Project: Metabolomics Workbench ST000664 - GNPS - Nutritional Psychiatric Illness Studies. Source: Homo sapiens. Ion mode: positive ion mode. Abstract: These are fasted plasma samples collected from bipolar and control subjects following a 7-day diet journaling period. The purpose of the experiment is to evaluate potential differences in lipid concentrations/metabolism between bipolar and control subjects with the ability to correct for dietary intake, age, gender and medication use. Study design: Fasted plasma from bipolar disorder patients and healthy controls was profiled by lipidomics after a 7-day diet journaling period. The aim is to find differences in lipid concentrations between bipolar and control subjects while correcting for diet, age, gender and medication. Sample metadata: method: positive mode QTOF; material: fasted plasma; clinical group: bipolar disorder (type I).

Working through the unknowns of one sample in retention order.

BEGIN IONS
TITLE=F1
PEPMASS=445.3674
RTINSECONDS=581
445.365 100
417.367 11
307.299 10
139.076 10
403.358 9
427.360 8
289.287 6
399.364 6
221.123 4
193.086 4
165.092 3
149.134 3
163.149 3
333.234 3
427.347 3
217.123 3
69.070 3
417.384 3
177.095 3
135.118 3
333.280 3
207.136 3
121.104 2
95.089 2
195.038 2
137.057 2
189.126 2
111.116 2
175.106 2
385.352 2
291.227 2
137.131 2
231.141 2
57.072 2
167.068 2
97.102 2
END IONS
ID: Best ion formula, uncertain: C29H49O3+. (p = 0.88).
Peak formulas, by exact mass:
  69.070: C5H9+
  97.102: C7H13+
  135.118: C10H15+
  137.131: C10H17+
  139.076: C8H11O2+
  163.149: C12H19+
  165.092: C10H13O2+
  193.086: C11H13O3+
  217.123: C14H17O2+
  289.287: C21H37+
  307.299: C21H39O+
  333.280: C22H37O2+
  399.364: C28H47O+
  403.358: C27H47O2+
  427.360: C29H47O2+
  445.365: C29H49O3+ precursor

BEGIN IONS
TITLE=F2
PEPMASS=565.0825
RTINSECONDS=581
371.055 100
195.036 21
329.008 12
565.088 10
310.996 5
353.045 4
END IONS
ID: Formula candidates: C27H22N2O8PS+ 0.13.

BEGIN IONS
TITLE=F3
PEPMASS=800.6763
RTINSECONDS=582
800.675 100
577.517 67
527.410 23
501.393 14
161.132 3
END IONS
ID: Best ion formula, uncertain: C50H90NO6+.
Peak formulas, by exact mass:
  161.132: C12H17+
  501.393: C32H53O4+
  527.410: C34H55O4+
  577.517: C37H69O4+
  800.675: C50H90NO6+ precursor

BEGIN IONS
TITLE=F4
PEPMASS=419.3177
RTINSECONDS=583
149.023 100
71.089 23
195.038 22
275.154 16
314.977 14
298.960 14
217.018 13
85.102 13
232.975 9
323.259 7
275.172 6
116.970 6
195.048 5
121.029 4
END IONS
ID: Small ions: 85.102 C6H13+. Formula candidates: C26H43O4+ 0.09.

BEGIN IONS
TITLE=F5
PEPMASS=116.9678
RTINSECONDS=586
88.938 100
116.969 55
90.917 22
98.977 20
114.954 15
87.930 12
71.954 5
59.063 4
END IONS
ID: Reads as inorganic or metal-containing ion. (p = 0.80)

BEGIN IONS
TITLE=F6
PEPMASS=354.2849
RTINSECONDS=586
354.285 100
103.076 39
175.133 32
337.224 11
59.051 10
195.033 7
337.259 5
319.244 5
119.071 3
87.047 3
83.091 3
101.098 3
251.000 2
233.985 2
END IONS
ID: Best ion formula, uncertain: C17H40NO6+. This scan alone may not settle the call. (p = 0.73).
Candidates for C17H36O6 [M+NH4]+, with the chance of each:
  0.26 CCCCOCCOCCOCOCCOCCOCCCC
  0.74 none of these
Peak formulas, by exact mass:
  103.076: C5H11O2+
  119.071: C5H11O3+
  175.133: C9H19O3+
  337.259: C17H37O6+
  354.285: C17H40NO6+ precursor

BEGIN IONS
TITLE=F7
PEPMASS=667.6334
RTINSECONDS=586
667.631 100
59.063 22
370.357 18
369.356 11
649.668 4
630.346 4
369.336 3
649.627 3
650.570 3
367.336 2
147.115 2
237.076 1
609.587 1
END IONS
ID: Best ion formula, uncertain: C41H83N2O4+. Another ion of the same compound would help confirm this.

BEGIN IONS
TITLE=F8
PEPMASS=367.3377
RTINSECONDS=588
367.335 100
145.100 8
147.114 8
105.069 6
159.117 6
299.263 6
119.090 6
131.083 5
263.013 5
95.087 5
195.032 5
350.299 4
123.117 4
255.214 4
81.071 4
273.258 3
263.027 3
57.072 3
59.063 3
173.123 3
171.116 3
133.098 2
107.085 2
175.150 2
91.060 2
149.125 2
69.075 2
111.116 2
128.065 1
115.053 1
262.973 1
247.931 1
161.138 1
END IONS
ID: Best ion formula, uncertain: C27H43+.

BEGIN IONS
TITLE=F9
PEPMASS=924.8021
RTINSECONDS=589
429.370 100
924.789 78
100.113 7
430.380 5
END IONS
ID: Best ion formula, uncertain: C59H106NO6+.
Peak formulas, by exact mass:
  429.370: C29H49O2+

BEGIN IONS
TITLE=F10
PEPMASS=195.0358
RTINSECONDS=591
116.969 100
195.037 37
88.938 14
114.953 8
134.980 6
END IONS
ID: Reads as inorganic or metal-containing ion. (p = 0.80)

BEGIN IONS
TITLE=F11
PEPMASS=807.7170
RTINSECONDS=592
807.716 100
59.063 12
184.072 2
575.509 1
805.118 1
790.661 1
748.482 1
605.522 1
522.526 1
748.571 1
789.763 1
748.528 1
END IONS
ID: Best ion formula, uncertain: C49H95N2O6+. Another ion of the same compound would help confirm this.

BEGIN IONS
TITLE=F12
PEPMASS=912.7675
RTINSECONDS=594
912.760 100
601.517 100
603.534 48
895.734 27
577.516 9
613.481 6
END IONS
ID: Best ion formula, uncertain: C57H102NO7+.
Peak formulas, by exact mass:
  577.516: C37H69O4+
  601.517: C39H69O4+
  603.534: C39H71O4+
  613.481: C39H65O5+
  895.734: C57H99O7+
  912.760: C57H102NO7+ precursor

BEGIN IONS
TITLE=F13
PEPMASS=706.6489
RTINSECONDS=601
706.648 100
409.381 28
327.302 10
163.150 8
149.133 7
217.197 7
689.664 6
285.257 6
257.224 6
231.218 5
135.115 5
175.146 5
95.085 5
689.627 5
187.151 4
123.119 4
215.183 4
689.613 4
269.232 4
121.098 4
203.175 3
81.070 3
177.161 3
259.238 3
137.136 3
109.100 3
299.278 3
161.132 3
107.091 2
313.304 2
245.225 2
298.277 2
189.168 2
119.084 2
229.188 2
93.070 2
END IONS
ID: Best ion formula, uncertain: C48H84NO2+. This scan alone may not settle the call.

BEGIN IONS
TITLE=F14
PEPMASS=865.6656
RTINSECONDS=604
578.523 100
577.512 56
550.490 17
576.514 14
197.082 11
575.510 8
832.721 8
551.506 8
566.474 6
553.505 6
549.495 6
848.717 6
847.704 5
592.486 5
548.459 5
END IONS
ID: Best ion formula, uncertain: C53H94KO6+.
Peak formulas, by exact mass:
  197.082: C10H13O4+
  551.506: C35H67O4+
  577.512: C39H70K+

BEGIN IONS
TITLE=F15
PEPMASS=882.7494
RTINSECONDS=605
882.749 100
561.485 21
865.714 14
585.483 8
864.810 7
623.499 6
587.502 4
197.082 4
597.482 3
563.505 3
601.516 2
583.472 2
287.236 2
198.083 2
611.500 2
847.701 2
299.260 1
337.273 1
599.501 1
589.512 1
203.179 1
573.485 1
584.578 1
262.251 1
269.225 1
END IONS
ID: Composition C56H100NO6+; not identified further.

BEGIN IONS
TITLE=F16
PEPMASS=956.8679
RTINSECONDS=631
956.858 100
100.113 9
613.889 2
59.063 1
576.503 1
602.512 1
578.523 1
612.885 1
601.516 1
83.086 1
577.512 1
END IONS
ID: Best ion formula, uncertain: C61H114NO6+. This scan alone may not settle the call. (p = 0.75).
Peak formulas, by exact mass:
  83.086: C6H11+
  576.503: C36H66NO4+
  601.516: C39H69O4+
  602.512: C38H68NO4+
  956.858: C61H114NO6+ precursor
